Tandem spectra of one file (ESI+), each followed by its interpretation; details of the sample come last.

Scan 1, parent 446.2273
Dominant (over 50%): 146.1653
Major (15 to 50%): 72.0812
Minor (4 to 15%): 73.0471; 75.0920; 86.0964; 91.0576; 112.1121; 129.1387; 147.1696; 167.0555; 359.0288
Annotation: By mass alone: 146.1653 C7H20N3+, 129.1387 C7H17N2+, 112.1121 C7H14N+, 72.0812 C4H10N+. tR 1.0 min.

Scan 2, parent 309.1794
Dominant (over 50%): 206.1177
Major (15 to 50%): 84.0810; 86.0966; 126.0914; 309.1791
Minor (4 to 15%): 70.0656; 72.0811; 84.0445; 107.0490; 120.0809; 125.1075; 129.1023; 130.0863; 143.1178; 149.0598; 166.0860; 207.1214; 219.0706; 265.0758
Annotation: Best ion formula, uncertain: C16H25N2O4+. tR 1.0 min.
Peaks:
- 309.1791 = precursor
- 206.1177 = C12H16NO2+
- 166.0860 = C9H12NO2+
- 149.0598 = C9H9O2+
- 143.1178 = C7H15N2O+
- 130.0863 = C6H12NO2+
- 129.1023 = C6H13N2O+
- 126.0914 = C7H12NO+
- 125.1075 = C7H13N2+
- 120.0809 = C8H10N+
- 107.0490 = C7H7O+
- 86.0966 = C5H12N+
- 84.0810 = C5H10N+
- 84.0445 = C4H6NO+
- 72.0811 = C4H10N+
- 70.0656 = C4H8N+

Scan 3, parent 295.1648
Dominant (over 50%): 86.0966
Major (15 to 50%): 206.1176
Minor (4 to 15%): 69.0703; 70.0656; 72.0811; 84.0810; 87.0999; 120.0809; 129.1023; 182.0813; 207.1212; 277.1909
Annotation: Tentatively H-Leu-Tyr-OH, CC(C)CC(N)C(=O)NC(Cc1ccc(O)cc1)C(=O)O or a related isomer (C15H22N2O4, [M+H]+). Likely class: Carboxylic acids and derivatives. tR 1.0 min.
Chance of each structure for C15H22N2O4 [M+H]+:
- Ile-Tyr, CCC(C)C(N)C(=O)NC(Cc1ccc(O)cc1)C(=O)O, p=0.07
- H-Leu-Tyr-OH, CC(C)CC(N)C(=O)NC(Cc1ccc(O)cc1)C(=O)O, p=0.05
- something else, p=0.88
Peaks:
- 206.1176 = C12H16NO2+
- 182.0813 = C9H12NO3+
- 129.1023 = C6H13N2O+
- 120.0809 = C8H10N+
- 86.0966 = C5H12N+
- 84.0810 = C5H10N+
- 72.0811 = C4H10N+
- 70.0656 = C4H8N+
- 69.0703 = C5H9+

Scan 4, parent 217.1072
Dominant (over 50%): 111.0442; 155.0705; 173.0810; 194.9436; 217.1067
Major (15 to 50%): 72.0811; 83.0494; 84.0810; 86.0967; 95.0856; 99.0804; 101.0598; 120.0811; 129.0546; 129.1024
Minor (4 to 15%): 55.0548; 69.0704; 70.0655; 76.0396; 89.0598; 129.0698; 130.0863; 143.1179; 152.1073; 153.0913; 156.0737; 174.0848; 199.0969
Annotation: Losses from the precursor: H2O to 199.0969. By mass alone: 120.0811 C8H10N+, 95.0856 C7H11+, 89.0598 C4H9O2+, 86.0967 C5H12N+, 84.0810 C5H10N+, 72.0811 C4H10N+, 70.0655 C4H8N+. tR 1.0 min.

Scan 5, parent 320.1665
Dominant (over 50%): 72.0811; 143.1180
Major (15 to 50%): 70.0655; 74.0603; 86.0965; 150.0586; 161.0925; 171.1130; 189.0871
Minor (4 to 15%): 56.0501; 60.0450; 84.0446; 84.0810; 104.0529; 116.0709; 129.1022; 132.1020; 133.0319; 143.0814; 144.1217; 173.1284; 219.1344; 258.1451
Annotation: Best ion formula, uncertain: C13H26N3O4S+. This scan alone may not settle the call. tR 1.0 min.
Peaks:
- 258.1451 = C11H20N3O4+
- 219.1344 = C9H19N2O4+
- 189.0871 = C7H13N2O4+
- 173.1284 = C8H17N2O2+
- 171.1130 = C8H15N2O2+
- 161.0925 = C6H13N2O3+
- 150.0586 = C5H12NO2S+
- 143.1180 = C7H15N2O+
- 143.0814 = C6H11N2O2+
- 133.0319 = C5H9O2S+
- 132.1020 = C6H14NO2+
- 129.1022 = C6H13N2O+
- 116.0709 = C5H10NO2+
- 104.0529 = C4H10NS+
- 86.0965 = C5H12N+
- 84.0810 = C5H10N+
- 84.0446 = C4H6NO+
- 74.0603 = C3H8NO+
- 72.0811 = C4H10N+
- 70.0655 = C4H8N+
- 60.0450 = C2H6NO+
- 56.0501 = C3H6N+

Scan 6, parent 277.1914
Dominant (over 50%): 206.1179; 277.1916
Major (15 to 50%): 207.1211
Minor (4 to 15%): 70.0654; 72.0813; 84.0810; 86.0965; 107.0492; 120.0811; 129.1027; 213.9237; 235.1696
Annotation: Best ion formula, uncertain: C16H25N2O2+. tR 1.0 min.
Peaks:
- 277.1916 = precursor
- 235.1696 = C15H23O2+
- 206.1179 = C12H16NO2+
- 129.1027 = C6H13N2O+
- 120.0811 = C8H10N+
- 107.0492 = C7H7O+
- 86.0965 = C5H12N+
- 84.0810 = C5H10N+
- 72.0813 = C4H10N+
- 70.0654 = C4H8N+

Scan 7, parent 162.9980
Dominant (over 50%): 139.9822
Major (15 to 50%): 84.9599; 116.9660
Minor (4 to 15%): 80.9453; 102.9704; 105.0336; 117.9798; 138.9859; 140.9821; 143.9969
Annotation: Likely inorganic or metal-containing ion. tR 1.0 min.

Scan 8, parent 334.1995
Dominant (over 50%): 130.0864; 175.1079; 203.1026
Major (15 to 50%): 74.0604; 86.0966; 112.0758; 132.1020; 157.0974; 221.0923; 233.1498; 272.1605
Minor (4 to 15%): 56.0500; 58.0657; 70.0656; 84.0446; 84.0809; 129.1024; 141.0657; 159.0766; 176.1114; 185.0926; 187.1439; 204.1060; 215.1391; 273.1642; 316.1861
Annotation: Best ion formula, uncertain: C14H28N3O6+. This scan alone may not settle the call. tR 1.0 min.
Chance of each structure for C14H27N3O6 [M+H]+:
- Thr-Thr-Leu, CC(C)CC(NC(=O)C(NC(=O)C(N)C(C)O)C(C)O)C(=O)O, p=0.09
- Thr-Thr-Ile, CCC(C)C(NC(=O)C(NC(=O)C(N)C(C)O)C(C)O)C(=O)O, p=0.03
- something else, p=0.88
Peaks:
- 316.1861 = C14H26N3O5+
- 272.1605 = C12H22N3O4+
- 233.1498 = C10H21N2O4+
- 221.0923 = C11H13N2O3+
- 215.1391 = C10H19N2O3+
- 203.1026 = C8H15N2O4+
- 187.1439 = C9H19N2O2+
- 185.0926 = C8H13N2O3+
- 175.1079 = C7H15N2O3+
- 159.0766 = C6H11N2O3+
- 157.0974 = C7H13N2O2+
- 141.0657 = C6H9N2O2+
- 132.1020 = C6H14NO2+
- 130.0864 = C6H12NO2+
- 129.1024 = C6H13N2O+
- 112.0758 = C6H10NO+
- 86.0966 = C5H12N+
- 84.0809 = C5H10N+
- 84.0446 = C4H6NO+
- 74.0604 = C3H8NO+
- 70.0656 = C4H8N+
- 58.0657 = C3H8N+
- 56.0500 = C3H6N+

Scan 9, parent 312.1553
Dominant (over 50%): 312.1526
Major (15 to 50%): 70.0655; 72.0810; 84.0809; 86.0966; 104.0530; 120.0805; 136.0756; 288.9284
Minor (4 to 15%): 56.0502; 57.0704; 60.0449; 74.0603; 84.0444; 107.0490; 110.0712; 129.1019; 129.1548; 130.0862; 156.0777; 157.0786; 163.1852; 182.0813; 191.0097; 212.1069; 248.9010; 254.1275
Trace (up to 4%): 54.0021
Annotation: By mass alone: 120.0805 C8H10N+, 86.0966 C5H12N+, 84.0809 C5H10N+, 84.0444 C4H6NO+, 74.0603 C3H8NO+, 72.0810 C4H10N+, 70.0655 C4H8N+, 60.0449 C2H6NO+, 57.0704 C4H9+, 56.0502 C3H6N+. Tentative formulas, best first: C14H22N3O5+ (81% of fragment height). tR 1.0 min.

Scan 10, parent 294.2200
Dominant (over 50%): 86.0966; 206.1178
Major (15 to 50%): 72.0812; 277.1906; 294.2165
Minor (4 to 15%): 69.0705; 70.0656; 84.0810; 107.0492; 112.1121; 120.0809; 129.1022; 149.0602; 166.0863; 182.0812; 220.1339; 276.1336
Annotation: Likely formula C16H27N3O2 ([M+H]+, ion C16H28N3O2+). tR 1.0 min.
Chance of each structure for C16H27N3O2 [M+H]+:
- NCCCCNCCCNC(=O)CCc1ccc(O)cc1 (in silico), p=0.06
- NCCCCNCCCNC(=O)CCc1ccccc1O (in silico), p=0.05
- something else, p=0.89
Peaks:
- 294.2165 = precursor
- 277.1906 = C16H25N2O2+
- 220.1339 = C13H18NO2+
- 206.1178 = C12H16NO2+
- 166.0863 = C9H12NO2+
- 149.0602 = C9H9O2+
- 129.1022 = C6H13N2O+
- 120.0809 = C8H10N+
- 112.1121 = C7H14N+
- 107.0492 = C7H7O+
- 86.0966 = C5H12N+
- 84.0810 = C5H10N+
- 72.0812 = C4H10N+
- 70.0656 = C4H8N+
- 69.0705 = C5H9+

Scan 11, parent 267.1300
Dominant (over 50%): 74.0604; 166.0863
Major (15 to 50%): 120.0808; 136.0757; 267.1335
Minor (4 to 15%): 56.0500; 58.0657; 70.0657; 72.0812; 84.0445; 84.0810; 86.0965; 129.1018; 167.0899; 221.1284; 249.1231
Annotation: Tentative formulas, best first: C8H19N4O6+ (87% of fragment height). If right, neutral C8H18N4O6, [M+H]+. Assuming C8H19N4O6+: peaks explained: 129.1018 C6H13N2O+, 86.0965 C5H12N+, 84.0810 C5H10N+, 84.0445 C4H6NO+, 74.0604 C3H8NO+, 72.0812 C4H10N+, 70.0657 C4H8N+, 58.0657 C3H8N+, 56.0500 C3H6N+. tR 0.9 min.

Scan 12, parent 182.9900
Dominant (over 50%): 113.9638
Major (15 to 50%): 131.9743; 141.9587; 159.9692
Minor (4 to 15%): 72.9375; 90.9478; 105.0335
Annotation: Likely inorganic or metal-containing ion. tR 1.0 min.

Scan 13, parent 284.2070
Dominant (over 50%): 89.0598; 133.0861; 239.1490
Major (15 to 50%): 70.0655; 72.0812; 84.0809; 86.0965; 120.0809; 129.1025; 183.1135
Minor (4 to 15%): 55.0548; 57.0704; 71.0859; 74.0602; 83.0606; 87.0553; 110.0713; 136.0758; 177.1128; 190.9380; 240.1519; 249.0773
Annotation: Ion formula C12H30NO6+; adduct and structure open. Likely class: Organooxygen compounds. This scan alone may not settle the call. tR 1.0 min.
Peaks:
- 239.1490 = C10H23O6+
- 133.0861 = C6H13O3+
- 89.0598 = C4H9O2+
- 71.0859 = C5H11+
- 57.0704 = C4H9+
- 55.0548 = C4H7+

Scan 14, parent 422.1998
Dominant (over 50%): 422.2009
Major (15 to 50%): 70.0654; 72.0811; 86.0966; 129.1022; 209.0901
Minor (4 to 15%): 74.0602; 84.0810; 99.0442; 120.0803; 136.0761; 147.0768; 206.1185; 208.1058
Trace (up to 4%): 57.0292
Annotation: By mass alone: 86.0966 C5H12N+, 84.0810 C5H10N+, 74.0602 C3H8NO+, 72.0811 C4H10N+, 70.0654 C4H8N+. tR 1.0 min.

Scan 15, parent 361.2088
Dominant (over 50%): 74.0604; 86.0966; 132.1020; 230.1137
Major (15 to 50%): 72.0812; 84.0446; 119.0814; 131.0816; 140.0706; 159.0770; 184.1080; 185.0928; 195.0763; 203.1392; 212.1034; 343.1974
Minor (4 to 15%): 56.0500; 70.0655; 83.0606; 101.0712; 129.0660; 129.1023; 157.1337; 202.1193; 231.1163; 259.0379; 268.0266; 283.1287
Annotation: Tentatively Thr-Gln-Ile, CCC(C)C(NC(=O)C(CCC(N)=O)NC(=O)C(N)C(C)O)C(=O)O or a related isomer (C15H28N4O6, [M+H]+). tR 1.0 min.
Chance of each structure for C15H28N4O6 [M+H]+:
- Thr-Gln-Leu, CC(C)CC(NC(=O)C(CCC(N)=O)NC(=O)C(N)C(C)O)C(=O)O, p=0.17
- Thr-Gln-Ile, CCC(C)C(NC(=O)C(CCC(N)=O)NC(=O)C(N)C(C)O)C(=O)O, p=0.09
- something else, p=0.74
Peaks:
- 343.1974 = C15H27N4O5+
- 283.1287 = C13H19N2O5+
- 230.1137 = C9H16N3O4+
- 212.1034 = C9H14N3O3+
- 203.1392 = C9H19N2O3+
- 202.1193 = C8H16N3O3+
- 195.0763 = C9H11N2O3+
- 185.0928 = C8H13N2O3+
- 184.1080 = C8H14N3O2+
- 159.0770 = C6H11N2O3+
- 157.1337 = C8H17N2O+
- 140.0706 = C7H10NO2+
- 132.1020 = C6H14NO2+
- 131.0816 = C5H11N2O2+
- 129.1023 = C6H13N2O+
- 129.0660 = C5H9N2O2+
- 119.0814 = C4H11N2O2+
- 101.0712 = C4H9N2O+
- 86.0966 = C5H12N+
- 84.0446 = C4H6NO+
- 83.0606 = C4H7N2+
- 74.0604 = C3H8NO+
- 72.0812 = C4H10N+
- 70.0655 = C4H8N+
- 56.0500 = C3H6N+

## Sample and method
Species: Rattus norvegicus
Acquired on: Q Exactive
Material: feces
Title: ONR RatStudy
